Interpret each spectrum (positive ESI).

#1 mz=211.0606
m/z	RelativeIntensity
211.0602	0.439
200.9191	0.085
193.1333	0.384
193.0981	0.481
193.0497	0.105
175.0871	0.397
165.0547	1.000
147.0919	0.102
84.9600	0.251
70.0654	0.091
Ion C10H11O5+, likely [M+H]+ of C10H10O5; structure open. Eluted at 1.4 min.

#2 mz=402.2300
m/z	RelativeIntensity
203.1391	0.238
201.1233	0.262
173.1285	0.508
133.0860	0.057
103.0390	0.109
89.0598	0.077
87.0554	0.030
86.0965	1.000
Small ions: 173.1285 C8H17N2O2+, 133.0860 C6H13O3+, 103.0390 C4H7O3+, 89.0598 C4H9O2+, 86.0965 C5H12N+. Eluted at 2.5 min.

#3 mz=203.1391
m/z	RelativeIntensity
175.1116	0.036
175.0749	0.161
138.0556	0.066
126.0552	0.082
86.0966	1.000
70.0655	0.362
Best ion formula, uncertain: C9H19N2O3+. Eluted at 2.6 min.
Peak assignments: 126.0552 C6H8NO2+ | 86.0966 C5H12N+ | 70.0655 C4H8N+
Ranked candidates for C9H18N2O3 [M+H]+: Leu-ala, CC(C)CC(N)C(=O)NC(C)C(=O)O (20%) | Ala-Ile, CCC(C)C(NC(=O)C(C)N)C(=O)O (9%) | Ala-Leu, CC(C)CC(NC(=O)C(C)N)C(=O)O (8%) | something else (63%)

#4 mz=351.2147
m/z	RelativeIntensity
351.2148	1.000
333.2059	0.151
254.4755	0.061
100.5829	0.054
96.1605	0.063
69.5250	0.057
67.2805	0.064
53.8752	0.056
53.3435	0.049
Best ion formula, uncertain: C18H32NaO5+. This ion alone may not settle the call. Eluted at 4.0 min.

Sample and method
Sample origin: Homo sapiens
Mass spectrometer: Q Exactive
Sample: time: 16:00 h; extract: 80% methanol; material: saliva
Project: SEED - Saliva Dataset
